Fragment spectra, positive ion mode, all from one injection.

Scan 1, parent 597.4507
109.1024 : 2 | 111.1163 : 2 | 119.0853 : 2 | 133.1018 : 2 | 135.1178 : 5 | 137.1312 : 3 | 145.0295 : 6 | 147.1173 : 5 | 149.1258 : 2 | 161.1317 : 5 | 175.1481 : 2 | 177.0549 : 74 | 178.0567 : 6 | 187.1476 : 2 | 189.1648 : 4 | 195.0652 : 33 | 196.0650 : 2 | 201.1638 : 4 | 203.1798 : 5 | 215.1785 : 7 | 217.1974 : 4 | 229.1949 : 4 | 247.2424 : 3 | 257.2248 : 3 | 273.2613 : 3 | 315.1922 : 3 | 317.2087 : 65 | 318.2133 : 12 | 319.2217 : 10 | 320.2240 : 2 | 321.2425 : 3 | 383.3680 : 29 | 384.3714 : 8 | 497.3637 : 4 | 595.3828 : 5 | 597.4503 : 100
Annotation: Low-mass fragments fit 147.1173 C11H15+, 135.1178 C10H15+. tR 10.6 min.

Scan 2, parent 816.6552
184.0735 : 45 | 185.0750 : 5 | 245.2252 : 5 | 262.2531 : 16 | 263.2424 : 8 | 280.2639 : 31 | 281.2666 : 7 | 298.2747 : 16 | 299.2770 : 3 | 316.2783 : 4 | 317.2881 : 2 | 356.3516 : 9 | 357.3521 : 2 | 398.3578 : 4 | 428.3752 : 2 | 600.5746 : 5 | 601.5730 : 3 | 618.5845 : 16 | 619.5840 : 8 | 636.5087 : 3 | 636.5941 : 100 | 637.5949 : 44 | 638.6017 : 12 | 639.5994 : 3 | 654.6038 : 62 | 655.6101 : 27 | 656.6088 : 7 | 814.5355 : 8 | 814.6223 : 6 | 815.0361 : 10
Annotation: Precursor loses C6H10O5 to 654.6038, C6H12O6 to 636.5941. tR 11.4 min.

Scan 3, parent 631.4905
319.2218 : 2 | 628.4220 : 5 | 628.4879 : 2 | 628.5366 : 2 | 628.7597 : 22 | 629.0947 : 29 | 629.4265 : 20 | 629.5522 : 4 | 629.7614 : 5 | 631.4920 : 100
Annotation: Best ion formula, uncertain: C37H68NaO6+. tR 11.2 min.

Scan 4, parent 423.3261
81.0705 : 9 <C6H9+> | 93.0691 : 2 | 95.0869 : 6 | 109.1024 : 7 <C8H13+> | 121.1022 : 5 <C9H13+> | 123.1163 : 2 | 133.1024 : 2 | 135.1161 : 3 | 136.0892 : 3 | 137.0951 : 8 | 137.1326 : 6 <C10H17+> | 147.1170 : 3 | 149.1318 : 4 | 164.0831 : 16 <C10H12O2+•> | 165.0908 : 100 <C10H13O2+> | 166.0950 : 11 | 177.0914 : 4 <C11H13O2+> | 179.1076 : 3 | 191.1087 : 6 | 203.1076 : 13 <C13H15O2+> | 204.1116 : 2 | 205.1231 : 13 <C13H17O2+> | 206.1282 : 4 | 217.1224 : 4 <C14H17O2+> | 219.1379 : 2 | 220.1437 : 2 | 231.1377 : 3
Annotation: Best ion formula, uncertain: C29H43O2+. Confidence 0.69. tR 10.1 min.
Chance of each structure: Vatiquinone, CC(C)=CCCC(C)=CCCC(C)=CCCC(C)(O)CCC1=C(C)C(=O)C(C)=C(C)C1=O as [M+H-H2O]+: 0.07; CC(C=CC1C(C)CCCC1(C)C)=CC=CC1(C)CCc2c(C)c(O)c(C)c(C)c2O1 as [M+H]+: 0.06; CC(C)=CCCC(C)=CCCC(C)=CC=CC1(C)CCc2c(C)c(O)c(C)c(C)c2O1 as [M+H]+ (in silico): 0.04; something else: 0.83

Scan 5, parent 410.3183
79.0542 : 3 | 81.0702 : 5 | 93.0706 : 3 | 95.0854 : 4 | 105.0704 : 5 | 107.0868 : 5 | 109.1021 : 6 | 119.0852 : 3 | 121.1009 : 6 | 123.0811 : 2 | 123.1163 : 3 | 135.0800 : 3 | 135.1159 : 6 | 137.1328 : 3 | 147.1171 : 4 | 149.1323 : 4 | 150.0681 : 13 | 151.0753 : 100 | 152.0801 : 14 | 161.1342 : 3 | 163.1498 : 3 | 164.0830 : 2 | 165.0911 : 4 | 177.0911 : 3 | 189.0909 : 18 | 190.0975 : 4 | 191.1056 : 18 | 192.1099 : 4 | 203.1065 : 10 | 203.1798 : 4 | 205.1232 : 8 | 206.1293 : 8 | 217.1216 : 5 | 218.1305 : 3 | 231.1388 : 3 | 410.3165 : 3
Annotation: Low-mass fragments fit 121.1009 C9H13+, 109.1021 C8H13+, 81.0702 C6H9+. tR 9.9 min.

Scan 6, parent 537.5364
254.2471 : 2 | 281.2957 : 16 <C18H37N2+> | 282.2800 : 100 <C18H36NO+> | 283.2834 : 21 | 299.3065 : 23 <C18H39N2O+> | 300.3090 : 5 | 535.3242 : 5 | 537.5376 : 3 <C34H69N2O2+ precursor>
Annotation: Tentatively N-[2-(hexadecanoylamino)ethyl]hexadecanamide, CCCCCCCCCCCCCCCC(=O)NCCNC(=O)CCCCCCCCCCCCCCC or a related isomer (C34H68N2O2, [M+H]+). Likely class: Fatty Acyls. Confidence 0.68. tR 12.0 min.
Chance of each structure for C34H68N2O2 [M+H]+: N-[2-(hexadecanoylamino)ethyl]hexadecanamide, CCCCCCCCCCCCCCCC(=O)NCCNC(=O)CCCCCCCCCCCCCCC: 0.68; something else: 0.32

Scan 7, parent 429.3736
81.0705 : 4 <C6H9+> | 93.0698 : 3 <C7H9+> | 95.0856 : 7 <C7H11+> | 107.0875 : 4 | 109.1005 : 6 <C8H13+> | 121.0999 : 5 | 123.1178 : 3 <C9H15+> | 131.0849 : 3 <C10H11+> | 133.1002 : 3 | 135.0800 : 3 <C9H11O+> | 135.1168 : 6 <C10H15+> | 137.1330 : 3 <C10H17+> | 145.1013 : 5 <C11H13+> | 147.1168 : 6 <C11H15+> | 149.0945 : 4 | 149.1338 : 3 <C11H17+> | 157.1006 : 6 <C12H13+> | 159.1165 : 6 <C12H15+> | 161.0960 : 3 <C11H13O+> | 161.1329 : 5 <C12H17+> | 163.1103 : 5 | 173.1321 : 4 <C13H17+> | 175.1122 : 14 <C12H15O+> | 176.1166 : 3 | 177.1270 : 3 <C12H17O+> | 189.1288 : 4 | 197.1315 : 3 | 201.1286 : 3 <C14H17O+> | 213.1632 : 3 | 229.1582 : 4 <C16H21O+> | 271.2062 : 3 <C19H27O+> | 393.3521 : 8 <C29H45+> | 394.3534 : 4 | 411.3628 : 25 <C29H47O+> | 412.3670 : 9 | 429.3725 : 100 <C29H49O2+ precursor>
Annotation: Tentatively CCC(CCC(C)C1CCC2C3C(=O)C=C4CC(O)CCC4(C)C3CCC12C)C(C)C or a related isomer (C29H48O2, [M+H]+). Confidence 0.51. tR 10.0 min.
Chance of each structure for C29H48O2 [M+H]+: CCC(CCC(C)C1CCC2C3C(=O)C=C4CC(O)CCC4(C)C3CCC12C)C(C)C: 0.35; CCC(CCC(C)C1CCC2C3C(C=O)=C4CC(O)CCC4(C)C3CCC12C)C(C)C: 0.07; Stigmastane-3,6-dione, CCC(CCC(C)C1CCC2C3CC(=O)C4CC(=O)CCC4(C)C3CCC12C)C(C)C: 0.05; something else: 0.53

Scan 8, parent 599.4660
317.2098 : 56 <C18H30NaO3+> | 318.1783 : 1 | 318.2117 : 15 | 319.2270 : 2 | 321.2427 : 7 <C20H33O3+> | 351.2229 : 2 | 438.2865 : 1 | 447.2875 : 1 | 499.3798 : 4 | 500.3827 : 2 | 596.3909 : 2 | 599.4649 : 100 <C36H64NaO5+ precursor>
Annotation: Ion C36H64NaO5+, likely [M+Na]+ of C36H64O5; structure open. Confidence 0.72. tR 11.0 min.

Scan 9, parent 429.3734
135.0799 : 4 <C9H11O+> | 137.0963 : 5 <C9H13O+> | 139.0744 : 2 | 149.0961 : 13 <C10H13O+> | 151.0742 : 3 | 159.1171 : 2 | 163.1117 : 17 <C11H15O+> | 165.0910 : 100 <C10H13O2+> | 166.0942 : 11 | 167.0705 : 3 | 173.1326 : 3 | 175.1118 : 6 <C12H15O+> | 177.0909 : 17 <C11H13O2+> | 177.1281 : 3 | 178.0966 : 2 | 179.1076 : 3 | 187.1116 : 3 | 189.1285 : 2 | 191.1069 : 15 <C12H15O2+> | 201.1273 : 5 <C14H17O+> | 203.1069 : 2 | 204.1147 : 2 | 205.1224 : 17 <C13H17O2+> | 206.1264 : 3 | 215.1427 : 3 | 219.1368 : 10 | 233.1529 : 5 | 247.1697 : 2 | 261.1857 : 2 | 275.1978 : 3 | 289.2159 : 3 | 303.2326 : 2 | 429.3730 : 19 <C29H49O2+ precursor>
Annotation: Ion C29H49O2+, likely [M+H]+ of C29H48O2; structure open. Confidence 0.73. tR 10.7 min.
Chance of each structure for C29H48O2 [M+H]+: C=C(C)CCCC(C)CCCC(C)CCCC1(C)CCc2c(C)c(O)c(C)c(C)c2O1: 0.30; C=C(C)C(CCC(C)CCCC(C)C)CCC1(C)CCc2c(C)c(O)c(C)c(C)c2O1: 0.03; something else: 0.67

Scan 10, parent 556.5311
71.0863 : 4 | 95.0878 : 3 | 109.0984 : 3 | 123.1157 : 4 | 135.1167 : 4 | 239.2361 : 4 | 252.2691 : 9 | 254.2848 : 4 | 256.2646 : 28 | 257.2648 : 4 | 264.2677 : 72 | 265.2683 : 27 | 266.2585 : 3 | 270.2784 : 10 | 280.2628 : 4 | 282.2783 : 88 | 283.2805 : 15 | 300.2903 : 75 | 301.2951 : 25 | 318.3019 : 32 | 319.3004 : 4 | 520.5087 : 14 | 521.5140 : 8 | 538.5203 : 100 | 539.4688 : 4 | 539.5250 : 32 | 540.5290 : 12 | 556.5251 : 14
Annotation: Likely the lipid Cer 34:0;O3 (C34H69NO4, [M+H]+). tR 11.0 min.

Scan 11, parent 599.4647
151.1494 : 1 | 195.1033 : 1 | 299.1990 : 1 | 317.2081 : 47 <C18H30NaO3+> | 318.2102 : 9 | 319.2182 : 1 | 321.2397 : 2 <C18H34NaO3+> | 342.2195 : 1 | 499.3780 : 3 <C30H52NaO4+> | 596.3915 : 1 | 599.4656 : 100 <C36H64NaO5+ precursor>
Annotation: Ion C36H64NaO5+, likely [M+Na]+ of C36H64O5; structure open. Likely class: Fatty Acyls. Confidence 0.73. tR 10.9 min.

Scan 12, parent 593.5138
81.0710 : 3 | 85.1008 : 3 | 93.0703 : 2 | 95.0863 : 10 <C7H11+> | 97.1019 : 2 | 109.1023 : 8 <C8H13+> | 119.0875 : 4 | 123.1177 : 6 <C9H15+> | 133.0983 : 2 | 135.1160 : 3 | 147.1160 : 3 | 151.1485 : 4 | 159.1179 : 3 | 161.1322 : 4 <C12H17+> | 163.1472 : 3 | 177.0543 : 14 <C10H9O3+> | 177.1621 : 4 | 178.0595 : 5 | 239.2341 : 5 | 243.2105 : 3 | 245.2238 : 7 | 257.2505 : 4 | 261.2205 : 2 | 263.2369 : 11 <C18H31O+> | 310.3133 : 5 | 313.2739 : 100 <C19H37O3+> | 314.2769 : 20 | 317.2112 : 5 <C20H29O3+> | 335.2604 : 5 | 337.2747 : 59 <C21H37O3+> | 338.2773 : 10 | 383.3700 : 5 | 573.4874 : 2 | 575.5044 : 17 <C37H67O4+> | 576.5060 : 6 | 577.5009 : 3
Annotation: Best ion formula, uncertain: C37H69O5+. tR 10.7 min.

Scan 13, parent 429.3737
109.1018 : 2 | 135.0809 : 5 <C9H11O+> | 137.0958 : 6 <C9H13O+> | 139.0758 : 3 | 149.0959 : 13 <C10H13O+> | 159.1160 : 3 | 163.1117 : 16 <C11H15O+> | 165.0911 : 100 <C10H13O2+> | 166.0942 : 10 | 173.0954 : 2 | 173.1331 : 2 | 175.1126 : 4 <C12H15O+> | 177.0914 : 20 <C11H13O2+> | 177.1277 : 3 | 179.1073 : 2 | 187.1110 : 3 | 191.1068 : 17 <C12H15O2+> | 192.1097 : 2 | 201.1276 : 4 | 205.1228 : 18 <C13H17O2+> | 206.1253 : 3 | 215.1442 : 2 | 219.1384 : 11 <C14H19O2+> | 233.1523 : 4 | 261.1831 : 3 | 275.1999 : 3 | 289.2158 : 3 | 303.2326 : 2 | 429.3732 : 16 <C29H49O2+ precursor>
Annotation: Ion C29H49O2+, likely [M+H]+ of C29H48O2; structure open. Confidence 0.73. tR 10.8 min.
Chance of each structure for C29H48O2 [M+H]+: C=C(C)CCCC(C)CCCC(C)CCCC1(C)CCc2c(C)c(O)c(C)c(C)c2O1: 0.30; C=C(C)C(CCC(C)CCCC(C)C)CCC1(C)CCc2c(C)c(O)c(C)c(C)c2O1: 0.03; something else: 0.67

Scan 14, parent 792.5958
125.0005 : 2 <C2H6O4P+> | 184.0737 : 59 <C5H15NO4P+> | 185.0768 : 9 | 186.0790 : 1 | 788.6170 : 2 | 789.6146 : 6 | 790.6195 : 2 | 792.5961 : 100 <C46H83NO7P+ precursor>
Annotation: Ion C46H83NO7P+, likely [M+H]+ of C46H82NO7P; structure open. Confidence 0.89. tR 11.1 min.

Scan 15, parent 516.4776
103.0570 : 2 | 121.0647 : 100 <C8H9O+> | 122.0688 : 9 | 138.0914 : 24 <C8H12NO+> | 139.0961 : 4 | 422.4393 : 2 | 516.4790 : 40 <C34H62NO2+ precursor>
Annotation: Tentatively N-[2-(4-hydroxyphenyl)ethyl]hexacosanamide, CCCCCCCCCCCCCCCCCCCCCCCCCC(=O)NCCc1ccc(O)cc1 or a related isomer (C34H61NO2, [M+H]+). Confidence 0.57. tR 11.4 min.
Chance of each structure for C34H61NO2 [M+H]+: N-[2-(4-hydroxyphenyl)ethyl]hexacosanamide, CCCCCCCCCCCCCCCCCCCCCCCCCC(=O)NCCc1ccc(O)cc1: 0.57; something else: 0.43

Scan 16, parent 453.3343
187.0361 : 100 <C9H8NaO3+> | 188.0397 : 12 | 205.0496 : 6 | 453.3287 : 12
Annotation: Best ion formula, uncertain: C28H46NaO3+. Confidence 0.58. tR 10.7 min.
Chance of each structure for C28H46O3 [M+Na]+: Cc1c(O)cc2c(c1C=O)OC(C)(CCCC(C)CCCC(C)CCCC(C)C)CC2: 0.11; Cc1cc(O)c(C=O)c2c1OC(C)(CCCC(C)CCCC(C)CCCC(C)C)CC2: 0.10; CC(=O)c1c(O)ccc2c1OC(C)(CCCC(C)CCCC(C)CCCC(C)C)CC2: 0.06; CC(=O)c1cc2c(cc1O)OC(C)(CCCC(C)CCCC(C)CCCC(C)C)CC2: 0.04; something else: 0.69

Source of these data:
Source given for the study: food metagenome
Mass spectrometer: maXis
Material: Rice_raw_brown
Setting: solid material, frozen
Method: C18 reverse phase UHPLC, ESI positive, Bruker maXis impact HD
Food category: food_source_plant
Extract: ethanol-water (19:1)
Title: GFOP - Food - Beverage - Data set 1
MassIVE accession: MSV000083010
